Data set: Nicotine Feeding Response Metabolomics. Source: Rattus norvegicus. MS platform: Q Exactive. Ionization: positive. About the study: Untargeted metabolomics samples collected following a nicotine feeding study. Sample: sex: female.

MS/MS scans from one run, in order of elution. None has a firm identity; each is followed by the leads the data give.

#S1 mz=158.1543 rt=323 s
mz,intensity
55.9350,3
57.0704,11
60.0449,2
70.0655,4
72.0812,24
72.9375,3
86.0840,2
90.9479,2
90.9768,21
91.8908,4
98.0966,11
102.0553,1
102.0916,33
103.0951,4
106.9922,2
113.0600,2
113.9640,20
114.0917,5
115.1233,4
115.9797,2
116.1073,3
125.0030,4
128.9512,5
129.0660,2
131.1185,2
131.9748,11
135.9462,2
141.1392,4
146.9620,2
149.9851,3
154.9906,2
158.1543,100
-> C9H20NO+; most likely C9H19NO as [M+H]+. No structure assigned.
Peaks:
57.0704 C4H9+
60.0449 C2H6NO+
70.0655 C4H8N+
72.0812 C4H10N+
98.0966 C6H12N+
102.0916 C5H12NO+
114.0917 C6H12NO+
116.1073 C6H14NO+
158.1543 C9H20NO+ (precursor)
Chance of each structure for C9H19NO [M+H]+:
N-(2-methylpropyl)pentanamide, CCCCC(=O)NCC(C)C 11%
3-methyl-N-(2-methylpropyl)butanamide, CC(C)CNC(=O)CC(C)C 8%
N,N-dibutylformamide, CCCCN(C=O)CCCC 4%
none of these 77%

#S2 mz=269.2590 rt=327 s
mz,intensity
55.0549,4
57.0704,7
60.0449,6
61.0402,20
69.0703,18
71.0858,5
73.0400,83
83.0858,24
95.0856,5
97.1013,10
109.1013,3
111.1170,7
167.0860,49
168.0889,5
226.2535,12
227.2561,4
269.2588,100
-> Ion formula probably C16H33N2O+. This scan alone may not settle the call.
Peaks:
55.0549 C4H7+
57.0704 C4H9+
60.0449 C2H6NO+
69.0703 C5H9+
71.0858 C5H11+
73.0400 C2H5N2O+
83.0858 C6H11+
95.0856 C7H11+
97.1013 C7H13+
109.1013 C8H13+
111.1170 C8H15+
226.2535 C15H32N+
269.2588 C16H33N2O+ (precursor)

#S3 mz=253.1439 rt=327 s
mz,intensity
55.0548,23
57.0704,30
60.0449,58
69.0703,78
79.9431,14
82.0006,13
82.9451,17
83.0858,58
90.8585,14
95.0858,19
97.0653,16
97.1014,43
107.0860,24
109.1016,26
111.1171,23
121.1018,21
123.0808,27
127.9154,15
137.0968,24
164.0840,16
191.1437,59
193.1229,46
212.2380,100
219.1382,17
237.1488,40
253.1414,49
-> C14H21O4+; most likely C14H20O4 as [M+H]+. No structure assigned.
Peaks:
55.0548 C4H7+
57.0704 C4H9+
69.0703 C5H9+
83.0858 C6H11+
95.0858 C7H11+
97.0653 C6H9O+
97.1014 C7H13+
107.0860 C8H11+
109.1016 C8H13+
111.1171 C8H15+
121.1018 C9H13+
123.0808 C8H11O+
137.0968 C9H13O+
164.0840 C10H12O2+•
191.1437 C13H19O+
193.1229 C12H17O2+
253.1414 C14H21O4+ (precursor)

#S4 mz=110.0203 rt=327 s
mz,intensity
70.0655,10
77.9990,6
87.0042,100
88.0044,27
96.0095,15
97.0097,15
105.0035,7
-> Reads as magnesium adduct ion (MgC2H4N3O+).

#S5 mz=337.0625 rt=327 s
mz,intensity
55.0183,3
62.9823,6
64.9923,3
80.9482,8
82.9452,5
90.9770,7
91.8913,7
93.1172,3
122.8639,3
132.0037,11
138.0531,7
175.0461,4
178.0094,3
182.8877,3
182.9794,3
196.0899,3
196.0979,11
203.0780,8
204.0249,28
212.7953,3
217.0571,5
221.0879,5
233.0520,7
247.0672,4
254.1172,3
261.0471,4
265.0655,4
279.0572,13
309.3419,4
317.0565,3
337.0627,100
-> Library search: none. Formula: undetermined. Neutral losses: HF to 317.0565. Fragments with one fitting formula: 55.0183 C3H3O+.

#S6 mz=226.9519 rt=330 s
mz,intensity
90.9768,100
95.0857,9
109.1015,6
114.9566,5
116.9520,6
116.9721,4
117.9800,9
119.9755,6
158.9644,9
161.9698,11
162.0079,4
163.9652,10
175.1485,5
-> Likely inorganic or metal-containing ion.

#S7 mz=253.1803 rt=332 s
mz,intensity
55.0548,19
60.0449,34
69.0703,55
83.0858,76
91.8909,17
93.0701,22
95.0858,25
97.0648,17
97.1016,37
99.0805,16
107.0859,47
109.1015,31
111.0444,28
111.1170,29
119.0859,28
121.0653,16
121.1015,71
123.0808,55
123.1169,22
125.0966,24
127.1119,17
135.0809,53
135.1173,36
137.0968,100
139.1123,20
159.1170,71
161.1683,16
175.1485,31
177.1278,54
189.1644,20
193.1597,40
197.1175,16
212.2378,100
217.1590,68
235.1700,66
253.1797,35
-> C15H25O3+; most likely C15H24O3 as [M+H]+. No structure assigned.
Peaks:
55.0548 C4H7+
69.0703 C5H9+
83.0858 C6H11+
93.0701 C7H9+
95.0858 C7H11+
97.0648 C6H9O+
97.1016 C7H13+
99.0805 C6H11O+
107.0859 C8H11+
109.1015 C8H13+
111.0444 C6H7O2+
111.1170 C8H15+
119.0859 C9H11+
121.0653 C8H9O+
121.1015 C9H13+
123.0808 C8H11O+
123.1169 C9H15+
125.0966 C8H13O+
127.1119 C8H15O+
135.0809 C9H11O+
135.1173 C10H15+
137.0968 C9H13O+
139.1123 C9H15O+
159.1170 C12H15+
175.1485 C13H19+
177.1278 C12H17O+
189.1644 C14H21+
193.1597 C13H21O+
197.1175 C11H17O3+
217.1590 C15H21O+
235.1700 C15H23O2+
253.1797 C15H25O3+ (precursor)

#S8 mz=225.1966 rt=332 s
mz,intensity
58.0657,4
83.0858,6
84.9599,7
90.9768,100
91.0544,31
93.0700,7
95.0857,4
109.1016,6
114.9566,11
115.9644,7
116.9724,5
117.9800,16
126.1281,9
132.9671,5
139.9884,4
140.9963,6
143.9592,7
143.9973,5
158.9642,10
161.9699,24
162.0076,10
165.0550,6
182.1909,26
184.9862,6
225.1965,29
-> Ion formula probably C13H25N2O+. This spectrum alone may not be enough to confirm it. Much of the strong signal is not assigned to this ion.

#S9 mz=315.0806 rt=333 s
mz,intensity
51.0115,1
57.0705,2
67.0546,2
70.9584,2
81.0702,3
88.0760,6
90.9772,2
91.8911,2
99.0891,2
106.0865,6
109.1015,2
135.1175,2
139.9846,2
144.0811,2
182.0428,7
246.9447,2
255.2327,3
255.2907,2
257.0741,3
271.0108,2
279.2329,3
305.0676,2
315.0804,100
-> Likely EDTA, O=C(O)CN(CCN(CC(=O)O)CC(=O)O)CC(=O)O (C10H16N2O8, [M+Na]+).
Peaks:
57.0705 C4H9+
67.0546 C5H7+
81.0702 C6H9+
88.0760 C4H10NO+
106.0865 C4H12NO2+
109.1015 C8H13+
139.9846 C4N2O4+•
144.0811 C10H10N+
182.0428 C6H9NNaO4+
257.0741 C8H14N2NaO6+
315.0804 C10H16N2NaO8+ (precursor)
Chance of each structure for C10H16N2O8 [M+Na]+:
EDTA, O=C(O)CN(CCN(CC(=O)O)CC(=O)O)CC(=O)O 71%
none of these 29%

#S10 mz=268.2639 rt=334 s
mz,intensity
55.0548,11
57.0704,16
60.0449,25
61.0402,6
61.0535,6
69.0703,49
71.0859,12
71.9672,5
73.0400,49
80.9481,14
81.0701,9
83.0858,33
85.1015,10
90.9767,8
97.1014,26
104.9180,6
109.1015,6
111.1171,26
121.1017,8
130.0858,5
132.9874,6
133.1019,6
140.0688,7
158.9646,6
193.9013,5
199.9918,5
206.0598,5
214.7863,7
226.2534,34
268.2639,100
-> Ion formula probably C17H34NO+. This spectrum alone may not be enough to confirm it.
Peaks:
55.0548 C4H7+
57.0704 C4H9+
60.0449 C2H6NO+
69.0703 C5H9+
71.0859 C5H11+
81.0701 C6H9+
83.0858 C6H11+
85.1015 C6H13+
97.1014 C7H13+
109.1015 C8H13+
111.1171 C8H15+
121.1017 C9H13+
133.1019 C10H13+
226.2534 C15H32N+
268.2639 C17H34NO+ (precursor)

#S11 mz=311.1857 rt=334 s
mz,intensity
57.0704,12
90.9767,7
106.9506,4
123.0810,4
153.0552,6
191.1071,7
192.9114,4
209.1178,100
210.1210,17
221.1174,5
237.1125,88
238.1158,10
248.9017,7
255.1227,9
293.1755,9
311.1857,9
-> C17H27O5+; most likely C17H26O5 as [M+H]+. No structure assigned.
Peaks:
57.0704 C4H9+
123.0810 C8H11O+
153.0552 C8H9O3+
191.1071 C12H15O2+
209.1178 C12H17O3+
221.1174 C13H17O3+
237.1125 C13H17O4+
255.1227 C13H19O5+
293.1755 C17H25O4+
311.1857 C17H27O5+ (precursor)

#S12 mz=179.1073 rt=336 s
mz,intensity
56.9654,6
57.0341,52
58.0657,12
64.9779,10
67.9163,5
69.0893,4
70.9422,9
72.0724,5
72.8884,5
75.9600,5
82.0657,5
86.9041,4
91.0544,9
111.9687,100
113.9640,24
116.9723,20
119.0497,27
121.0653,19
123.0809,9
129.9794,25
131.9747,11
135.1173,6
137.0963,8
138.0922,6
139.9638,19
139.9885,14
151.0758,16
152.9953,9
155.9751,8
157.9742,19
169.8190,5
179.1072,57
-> Ion formula probably C11H15O2+. Much of the strong signal is not assigned to this ion.

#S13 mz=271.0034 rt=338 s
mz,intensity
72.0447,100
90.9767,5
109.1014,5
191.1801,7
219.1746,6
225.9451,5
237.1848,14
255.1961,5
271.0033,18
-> C10H11N2OS3+; most likely C10H10N2OS3 as [M+H]+. No structure assigned.
Peaks:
72.0447 C3H6NO+
271.0033 C10H11N2OS3+ (precursor)
Chance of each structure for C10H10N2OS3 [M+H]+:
CN(C)C(=O)SSc1nc2ccccc2s1 (in silico) 20%
none of these 80%

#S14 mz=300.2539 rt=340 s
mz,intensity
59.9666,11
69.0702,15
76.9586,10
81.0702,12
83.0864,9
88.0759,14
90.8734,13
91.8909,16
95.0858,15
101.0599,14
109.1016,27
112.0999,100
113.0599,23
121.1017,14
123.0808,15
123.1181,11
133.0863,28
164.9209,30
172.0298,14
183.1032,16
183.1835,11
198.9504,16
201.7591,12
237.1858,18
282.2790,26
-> Ion formula probably C17H34NO3+. Much of the strong signal is not assigned to this ion.

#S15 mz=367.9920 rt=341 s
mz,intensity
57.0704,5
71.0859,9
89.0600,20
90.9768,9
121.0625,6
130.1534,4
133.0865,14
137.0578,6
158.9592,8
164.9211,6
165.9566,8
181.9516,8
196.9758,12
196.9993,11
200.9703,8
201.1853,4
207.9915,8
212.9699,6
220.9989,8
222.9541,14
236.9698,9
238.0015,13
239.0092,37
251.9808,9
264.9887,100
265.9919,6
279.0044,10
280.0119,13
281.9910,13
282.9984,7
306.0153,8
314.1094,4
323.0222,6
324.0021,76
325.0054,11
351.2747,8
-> Ion formula probably C10H13Cl2NNaO8+.
Peaks:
57.0704 C4H9+
71.0859 C5H11+
89.0600 C4H9O2+
121.0625 C6H10NaO+
133.0865 C6H13O3+
137.0578 C6H10NaO2+
207.9915 C5H9Cl2NNaO2+
212.9699 C4H8Cl2NaO4+
222.9541 C5H6Cl2NaO4+
236.9698 C6H8Cl2NaO4+
238.0015 C6H11Cl2NNaO3+
239.0092 C9H9ClNaO4+
251.9808 C6H9Cl2NNaO4+
280.0119 C8H13Cl2NNaO4+
281.9910 C7H11Cl2NNaO5+
324.0021 C9H13Cl2NNaO6+

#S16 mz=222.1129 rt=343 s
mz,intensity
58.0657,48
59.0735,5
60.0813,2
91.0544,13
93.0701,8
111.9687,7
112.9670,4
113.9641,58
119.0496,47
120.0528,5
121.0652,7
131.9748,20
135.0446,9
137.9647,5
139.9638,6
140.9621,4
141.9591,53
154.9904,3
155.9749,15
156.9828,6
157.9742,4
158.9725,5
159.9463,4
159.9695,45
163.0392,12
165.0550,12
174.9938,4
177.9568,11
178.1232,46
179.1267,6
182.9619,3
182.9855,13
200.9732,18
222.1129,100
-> Ion formula probably C12H16NO3+.
